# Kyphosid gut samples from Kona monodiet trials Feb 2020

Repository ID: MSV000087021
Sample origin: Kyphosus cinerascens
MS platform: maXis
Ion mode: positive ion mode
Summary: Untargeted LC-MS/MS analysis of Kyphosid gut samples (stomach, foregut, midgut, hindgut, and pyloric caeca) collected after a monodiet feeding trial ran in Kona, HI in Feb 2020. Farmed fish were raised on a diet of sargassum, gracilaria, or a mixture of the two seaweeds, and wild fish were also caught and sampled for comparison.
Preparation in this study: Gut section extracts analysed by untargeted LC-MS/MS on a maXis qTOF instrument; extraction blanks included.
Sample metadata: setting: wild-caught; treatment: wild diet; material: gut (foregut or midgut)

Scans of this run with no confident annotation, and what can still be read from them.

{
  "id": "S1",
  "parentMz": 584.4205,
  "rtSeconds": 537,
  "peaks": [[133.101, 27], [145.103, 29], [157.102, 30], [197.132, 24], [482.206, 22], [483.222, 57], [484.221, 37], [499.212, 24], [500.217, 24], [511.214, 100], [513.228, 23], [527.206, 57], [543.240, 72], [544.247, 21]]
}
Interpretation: Small ions: 157.102 C12H13+, 133.101 C10H13+.

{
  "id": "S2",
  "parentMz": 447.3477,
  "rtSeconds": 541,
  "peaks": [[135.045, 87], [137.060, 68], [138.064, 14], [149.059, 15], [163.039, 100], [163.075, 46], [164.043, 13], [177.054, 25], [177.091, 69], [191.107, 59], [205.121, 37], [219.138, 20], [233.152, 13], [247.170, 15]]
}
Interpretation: Ranked ion formulas (unconfirmed): C28H47O4+, score 0.60. If C28H47O4+: main product ions: 247.170 C16H23O2+, 219.138 C14H19O2+, 191.107 C12H15O2+, 177.091 C11H13O2+, 177.054 C10H9O3+, 163.075 C10H11O2+, 163.039 C9H7O3+, 149.059 C9H9O2+, 137.060 C8H9O2+, 135.045 C8H7O2+.

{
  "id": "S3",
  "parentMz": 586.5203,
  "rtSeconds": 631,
  "peaks": [[80.950, 8], [82.947, 3], [90.980, 3], [121.104, 3], [190.898, 3], [252.270, 11, "C17H34N+"], [264.270, 100, "C18H34N+"], [265.272, 24], [266.275, 5], [282.280, 20, "C18H36NO+"], [284.813, 3], [514.235, 3], [527.207, 3], [568.521, 3]]
}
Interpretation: Likely formula C38H67NO3 ([M+H]+, ion C38H68NO3+). This scan alone may not settle the call.

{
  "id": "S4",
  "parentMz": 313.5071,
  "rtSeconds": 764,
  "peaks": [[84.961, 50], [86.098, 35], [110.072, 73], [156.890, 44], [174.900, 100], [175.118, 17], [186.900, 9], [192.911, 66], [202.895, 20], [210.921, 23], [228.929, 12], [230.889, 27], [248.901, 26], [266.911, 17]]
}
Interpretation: Likely inorganic or metal-containing ion.
